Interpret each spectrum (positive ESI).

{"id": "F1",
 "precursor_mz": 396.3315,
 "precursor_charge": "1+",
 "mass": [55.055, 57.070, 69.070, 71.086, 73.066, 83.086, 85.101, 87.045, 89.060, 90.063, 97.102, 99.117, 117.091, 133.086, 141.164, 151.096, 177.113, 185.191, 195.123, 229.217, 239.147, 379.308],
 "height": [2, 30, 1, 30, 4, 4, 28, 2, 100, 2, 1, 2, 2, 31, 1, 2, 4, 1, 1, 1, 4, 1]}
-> Tentatively 2-[2-[2-[2-(2-decoxyethoxy)ethoxy]ethoxy]ethoxy]ethanol, CCCCCCCCCCOCCOCCOCCOCCOCCO or a related isomer (C20H42O6, [M+NH4]+). Estimated probability 0.52.
Ranked candidates for C20H42O6 [M+NH4]+: 2-[2-[2-[2-(2-decoxyethoxy)ethoxy]ethoxy]ethoxy]ethanol, CCCCCCCCCCOCCOCCOCCOCCOCCO (0.52); CCCCC(C)CCCCOCCOCCOCCOCCOCCO (0.06); CCCCCCC(C)CCOCCOCCOCCOCCOCCO (0.05); CC(C)CCCCCCCOCCOCCOCCOCCOCCO (0.04); CCCCCC(C)CCCOCCOCCOCCOCCOCCO (0.04); not listed (0.29)
Peaks: 177.113 = C8H17O4+; 133.086 = C6H13O3+; 89.060 = C4H9O2+; 85.101 = C6H13+; 73.066 = C4H9O+; 71.086 = C5H11+; 57.070 = C4H9+

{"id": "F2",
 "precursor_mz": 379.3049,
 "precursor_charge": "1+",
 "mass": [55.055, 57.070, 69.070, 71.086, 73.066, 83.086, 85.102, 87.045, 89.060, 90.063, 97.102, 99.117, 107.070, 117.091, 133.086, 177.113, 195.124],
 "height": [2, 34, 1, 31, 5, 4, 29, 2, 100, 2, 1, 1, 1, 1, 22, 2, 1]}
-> Tentatively 2-[2-[2-[2-(2-decoxyethoxy)ethoxy]ethoxy]ethoxy]ethanol, CCCCCCCCCCOCCOCCOCCOCCOCCO or a related isomer (C20H42O6, [M+H]+). Class: Organooxygen compounds. Estimated probability 0.63.
Ranked candidates for C20H42O6 [M+H]+: 2-[2-[2-[2-(2-decoxyethoxy)ethoxy]ethoxy]ethoxy]ethanol, CCCCCCCCCCOCCOCCOCCOCCOCCO (0.63); CCCCCCC(C)CCOCCOCCOCCOCCOCCO (0.03); not listed (0.34)
Peaks: 133.086 = C6H13O3+; 89.060 = C4H9O2+; 85.102 = C6H13+; 73.066 = C4H9O+; 71.086 = C5H11+; 57.070 = C4H9+

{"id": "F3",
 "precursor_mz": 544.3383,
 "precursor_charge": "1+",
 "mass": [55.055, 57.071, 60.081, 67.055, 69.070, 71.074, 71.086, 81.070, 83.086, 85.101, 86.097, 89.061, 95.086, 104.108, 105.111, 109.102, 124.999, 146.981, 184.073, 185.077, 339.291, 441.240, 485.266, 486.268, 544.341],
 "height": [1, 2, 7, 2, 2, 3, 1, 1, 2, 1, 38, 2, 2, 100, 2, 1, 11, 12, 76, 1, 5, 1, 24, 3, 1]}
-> Likely formula C26H52NO7P ([M+Na]+, ion C26H52NNaO7P+). Estimated probability 0.81.
Peaks: 544.341 = C26H52NNaO7P+ (precursor); 485.266 = C23H43NaO7P+ loss of C3H9N; 339.291 = C21H39O3+; 184.073 = C9H12O4+•; 104.108 = C5H14NO+; 86.097 = C5H12N+; 60.081 = C3H10N+

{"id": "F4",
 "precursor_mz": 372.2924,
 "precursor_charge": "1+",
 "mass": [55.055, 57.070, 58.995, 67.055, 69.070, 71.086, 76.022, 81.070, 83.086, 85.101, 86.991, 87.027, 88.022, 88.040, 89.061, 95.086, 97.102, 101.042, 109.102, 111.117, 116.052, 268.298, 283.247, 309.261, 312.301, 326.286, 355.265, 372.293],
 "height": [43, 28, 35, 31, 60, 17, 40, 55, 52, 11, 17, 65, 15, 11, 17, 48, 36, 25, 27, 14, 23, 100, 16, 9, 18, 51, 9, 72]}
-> Likely formula C21H41NO2S ([M+H]+, ion C21H42NO2S+). Estimated probability 0.91.
Ranked candidates for C21H41NO2S [M+H]+: CCCCCCCCCCCCCCCCCC1NC(C(=O)O)CS1 (in silico) (0.20); not listed (0.80)
Peaks: 372.293 = C21H42NO2S+ (precursor); 283.247 = C18H35S+ loss of C3H7NO2; 111.117 = C8H15+; 109.102 = C8H13+; 101.042 = C5H9S+; 97.102 = C7H13+; 95.086 = C7H11+; 88.040 = C3H6NO2+; 88.022 = C3H6NS+; 87.027 = C4H7S+; 86.991 = C3H3OS+; 85.101 = C6H13+; 83.086 = C6H11+; 81.070 = C6H9+; 76.022 = C2H6NS+; 71.086 = C5H11+; 69.070 = C5H9+; 67.055 = C5H7+; 58.995 = C2H3S+; 57.070 = C4H9+; 55.055 = C4H7+

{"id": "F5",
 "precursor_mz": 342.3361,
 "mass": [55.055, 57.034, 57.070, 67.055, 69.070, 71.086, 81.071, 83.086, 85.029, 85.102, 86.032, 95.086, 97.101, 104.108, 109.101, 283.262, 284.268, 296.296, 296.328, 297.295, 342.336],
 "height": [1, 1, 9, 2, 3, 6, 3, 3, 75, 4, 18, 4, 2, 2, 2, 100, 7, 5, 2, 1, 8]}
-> Composition C21H44NO2+; not identified further.

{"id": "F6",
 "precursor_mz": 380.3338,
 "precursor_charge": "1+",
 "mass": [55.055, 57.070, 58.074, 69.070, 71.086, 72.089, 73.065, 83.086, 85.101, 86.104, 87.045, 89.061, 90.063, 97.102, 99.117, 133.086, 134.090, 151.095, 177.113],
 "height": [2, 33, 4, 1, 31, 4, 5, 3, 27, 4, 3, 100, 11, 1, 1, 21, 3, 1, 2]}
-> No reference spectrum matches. Formula: undetermined. Fragments with one fitting formula: 89.061 C4H9O2+, 85.101 C6H13+, 73.065 C4H9O+, 71.086 C5H11+, 57.070 C4H9+.

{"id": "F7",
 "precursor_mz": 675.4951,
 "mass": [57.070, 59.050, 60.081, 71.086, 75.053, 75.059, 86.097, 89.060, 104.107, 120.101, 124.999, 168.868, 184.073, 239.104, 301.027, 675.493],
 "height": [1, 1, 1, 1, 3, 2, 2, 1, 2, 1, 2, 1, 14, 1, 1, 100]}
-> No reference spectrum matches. Formula: undetermined. Fragments with one fitting formula: 104.107 C5H14NO+, 89.060 C4H9O2+, 86.097 C5H12N+, 71.086 C5H11+, 59.050 C3H7O+, 57.070 C4H9+.

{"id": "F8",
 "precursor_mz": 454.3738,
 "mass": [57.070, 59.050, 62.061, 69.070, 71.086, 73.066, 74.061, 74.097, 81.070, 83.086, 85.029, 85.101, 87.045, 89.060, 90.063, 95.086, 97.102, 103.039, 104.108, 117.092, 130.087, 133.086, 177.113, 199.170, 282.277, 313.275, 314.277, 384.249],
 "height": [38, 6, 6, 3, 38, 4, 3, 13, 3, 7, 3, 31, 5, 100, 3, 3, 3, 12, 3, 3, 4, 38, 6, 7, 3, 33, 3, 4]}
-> Tentatively CCCCCCCCCCCOCCOCCOCCOCCOCCOCCO or a related isomer (C23H48O7, [M+NH4]+). Estimated probability 0.62.
Ranked candidates for C23H48O7 [M+NH4]+: CCCCCCCCCCCOCCOCCOCCOCCOCCOCCO (0.62); not listed (0.38)
Peaks: 199.170 = C12H23O2+; 177.113 = C8H17O4+; 133.086 = C6H13O3+; 103.039 = C4H7O3+; 89.060 = C4H9O2+; 87.045 = C4H7O2+; 85.101 = C6H13+; 83.086 = C6H11+; 73.066 = C4H9O+; 71.086 = C5H11+; 59.050 = C3H7O+; 57.070 = C4H9+

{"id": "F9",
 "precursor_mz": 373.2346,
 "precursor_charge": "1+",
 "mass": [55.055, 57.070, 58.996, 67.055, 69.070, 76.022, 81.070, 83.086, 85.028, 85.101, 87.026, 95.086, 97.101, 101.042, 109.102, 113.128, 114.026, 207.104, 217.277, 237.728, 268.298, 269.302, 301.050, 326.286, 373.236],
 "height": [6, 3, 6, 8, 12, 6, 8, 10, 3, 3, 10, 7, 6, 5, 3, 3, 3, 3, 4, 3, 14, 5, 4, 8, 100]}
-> Composition C18H38KO5+; not identified further. Another ion of the same compound would help confirm this.

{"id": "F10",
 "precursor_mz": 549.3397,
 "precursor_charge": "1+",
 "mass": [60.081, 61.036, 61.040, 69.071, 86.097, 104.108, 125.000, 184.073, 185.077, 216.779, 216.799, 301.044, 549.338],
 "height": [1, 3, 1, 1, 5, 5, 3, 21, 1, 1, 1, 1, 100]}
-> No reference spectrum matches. Formula: undetermined. Fragments with one fitting formula: 104.108 C5H14NO+, 86.097 C5H12N+, 60.081 C3H10N+.

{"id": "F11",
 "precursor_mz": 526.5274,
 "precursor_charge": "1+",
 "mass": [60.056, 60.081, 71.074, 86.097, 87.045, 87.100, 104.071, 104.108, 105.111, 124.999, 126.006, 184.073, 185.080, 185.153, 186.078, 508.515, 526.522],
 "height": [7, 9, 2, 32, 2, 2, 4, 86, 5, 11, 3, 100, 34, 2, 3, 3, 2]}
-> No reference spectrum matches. Formula: undetermined. Fragments with one fitting formula: 104.108 C5H14NO+, 86.097 C5H12N+, 60.081 C3H10N+.

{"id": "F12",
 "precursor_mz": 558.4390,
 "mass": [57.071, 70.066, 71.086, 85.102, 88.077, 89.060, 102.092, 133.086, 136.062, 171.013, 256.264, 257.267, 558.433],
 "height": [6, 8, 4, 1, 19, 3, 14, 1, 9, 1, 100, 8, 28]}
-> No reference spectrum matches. Formula: undetermined. Fragments with one fitting formula: 136.062 C5H6N5+, 102.092 C5H12NO+, 88.077 C4H10NO+, 70.066 C4H8N+, 57.071 C4H9+.

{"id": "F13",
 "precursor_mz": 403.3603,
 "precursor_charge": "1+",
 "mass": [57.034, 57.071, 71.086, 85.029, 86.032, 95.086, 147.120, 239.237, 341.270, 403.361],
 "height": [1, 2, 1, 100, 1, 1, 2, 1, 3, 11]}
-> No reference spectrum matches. Tentative formulas, best first: C24H51O2S+ (score 0.16, explains 86%). Fragments with one fitting formula: 85.029 C4H5O2+.

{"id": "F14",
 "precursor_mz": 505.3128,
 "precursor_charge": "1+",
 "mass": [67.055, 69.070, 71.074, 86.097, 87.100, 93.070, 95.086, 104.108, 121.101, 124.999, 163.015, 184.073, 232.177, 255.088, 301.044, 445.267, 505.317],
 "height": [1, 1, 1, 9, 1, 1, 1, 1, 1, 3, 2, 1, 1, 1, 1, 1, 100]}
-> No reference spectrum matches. Formula: undetermined. Fragments with one fitting formula: 104.108 C5H14NO+, 95.086 C7H11+, 93.070 C7H9+, 86.097 C5H12N+, 69.070 C5H9+, 67.055 C5H7+.

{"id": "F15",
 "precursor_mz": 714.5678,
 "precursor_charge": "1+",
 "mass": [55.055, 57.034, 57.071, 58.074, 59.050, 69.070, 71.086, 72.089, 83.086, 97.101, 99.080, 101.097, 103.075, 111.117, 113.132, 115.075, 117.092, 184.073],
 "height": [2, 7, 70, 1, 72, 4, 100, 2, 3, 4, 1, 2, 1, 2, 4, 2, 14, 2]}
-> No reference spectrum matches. Tentative formulas, best first: C44H76NO6+ (score 0.30, explains 86%). Fragments with one fitting formula: 117.092 C6H13O2+, 71.086 C5H11+, 59.050 C3H7O+, 57.071 C4H9+, 57.034 C3H5O+.

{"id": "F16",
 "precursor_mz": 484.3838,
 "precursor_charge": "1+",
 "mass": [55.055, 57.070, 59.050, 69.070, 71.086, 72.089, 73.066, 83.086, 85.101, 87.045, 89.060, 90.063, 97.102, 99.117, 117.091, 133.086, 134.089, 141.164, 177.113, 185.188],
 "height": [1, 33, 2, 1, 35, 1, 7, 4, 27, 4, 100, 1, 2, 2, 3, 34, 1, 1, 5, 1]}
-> Tentatively CCCCCCCCCCOCCOCCOCCOCCOCCOCCOCCO or a related isomer (C24H50O8, [M+NH4]+). Class: Organooxygen compounds. Estimated probability 0.67.
Ranked candidates for C24H50O8 [M+NH4]+: CCCCCCCCCCOCCOCCOCCOCCOCCOCCOCCO (0.67); not listed (0.33)
Peaks: 177.113 = C8H17O4+; 133.086 = C6H13O3+; 89.060 = C4H9O2+; 85.101 = C6H13+; 73.066 = C4H9O+; 71.086 = C5H11+; 57.070 = C4H9+

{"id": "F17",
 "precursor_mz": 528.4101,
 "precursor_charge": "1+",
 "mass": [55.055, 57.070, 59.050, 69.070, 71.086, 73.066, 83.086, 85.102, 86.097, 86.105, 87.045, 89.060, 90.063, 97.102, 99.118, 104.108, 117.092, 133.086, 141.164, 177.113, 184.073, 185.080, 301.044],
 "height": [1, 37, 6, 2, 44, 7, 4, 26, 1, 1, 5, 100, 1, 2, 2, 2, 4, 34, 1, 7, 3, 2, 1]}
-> Likely CCCCCCCCCCOCCOCCOCCOCCOCCOCCOCCOCCO or a close isomer (C26H54O9, [M+NH4]+). Estimated probability 0.70.
Ranked candidates for C26H54O9 [M+NH4]+: CCCCCCCCCCOCCOCCOCCOCCOCCOCCOCCOCCO (0.70); not listed (0.30)
Peaks: 177.113 = C8H17O4+; 133.086 = C6H13O3+; 89.060 = C4H9O2+; 87.045 = C4H7O2+; 85.102 = C6H13+; 73.066 = C4H9O+; 71.086 = C5H11+; 59.050 = C3H7O+; 57.070 = C4H9+

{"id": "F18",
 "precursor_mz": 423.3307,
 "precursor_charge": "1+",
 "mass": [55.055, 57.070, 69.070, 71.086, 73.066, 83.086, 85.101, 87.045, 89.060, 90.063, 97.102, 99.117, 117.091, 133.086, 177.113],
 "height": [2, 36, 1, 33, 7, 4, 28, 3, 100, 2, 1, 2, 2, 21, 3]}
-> Tentatively CCCCCCCCCCOCCOCCOCCOCCOCCOCCO or a related isomer (C22H46O7, [M+H]+). Class: Organooxygen compounds. Estimated probability 0.60.
Ranked candidates for C22H46O7 [M+H]+: CCCCCCCCCCOCCOCCOCCOCCOCCOCCO (0.60); not listed (0.40)
Peaks: 133.086 = C6H13O3+; 89.060 = C4H9O2+; 85.101 = C6H13+; 73.066 = C4H9O+; 71.086 = C5H11+; 57.070 = C4H9+

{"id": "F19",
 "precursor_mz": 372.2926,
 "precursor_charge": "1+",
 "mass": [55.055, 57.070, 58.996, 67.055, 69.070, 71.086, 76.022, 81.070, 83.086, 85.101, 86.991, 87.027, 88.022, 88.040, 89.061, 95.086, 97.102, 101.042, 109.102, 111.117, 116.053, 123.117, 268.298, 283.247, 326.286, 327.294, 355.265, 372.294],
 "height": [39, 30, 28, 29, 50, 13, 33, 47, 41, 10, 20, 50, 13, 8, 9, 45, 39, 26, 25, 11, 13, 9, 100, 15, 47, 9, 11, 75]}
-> Likely formula C21H41NO2S ([M+H]+, ion C21H42NO2S+). Class: Carboxylic acids and derivatives. Estimated probability 0.91.
Ranked candidates for C21H41NO2S [M+H]+: CCCCCCCCCCCCCCCCCC1NC(C(=O)O)CS1 (in silico) (0.20); not listed (0.80)
Peaks: 372.294 = C21H42NO2S+ (precursor); 283.247 = C18H35S+ loss of C3H7NO2; 123.117 = C9H15+; 116.053 = C5H10NS+; 111.117 = C8H15+; 109.102 = C8H13+; 101.042 = C5H9S+; 97.102 = C7H13+; 95.086 = C7H11+; 88.040 = C3H6NO2+; 88.022 = C3H6NS+; 87.027 = C4H7S+; 86.991 = C3H3OS+; 85.101 = C6H13+; 83.086 = C6H11+; 81.070 = C6H9+; 76.022 = C2H6NS+; 71.086 = C5H11+; 69.070 = C5H9+; 67.055 = C5H7+; 58.996 = C2H3S+; 57.070 = C4H9+; 55.055 = C4H7+

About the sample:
Species named by the depositors: Rattus norvegicus
Mass spectrometer: Thermo Q Exactive HF-X Orbitrap
Sample metadata: method: positive ion mode, reversed phase HSS T3; chromatography: Reversed phase; ACQUITY UPLC HSS T3 (100 x 2.1mm,1.8um); material: Rat H9C2 cell line
Project: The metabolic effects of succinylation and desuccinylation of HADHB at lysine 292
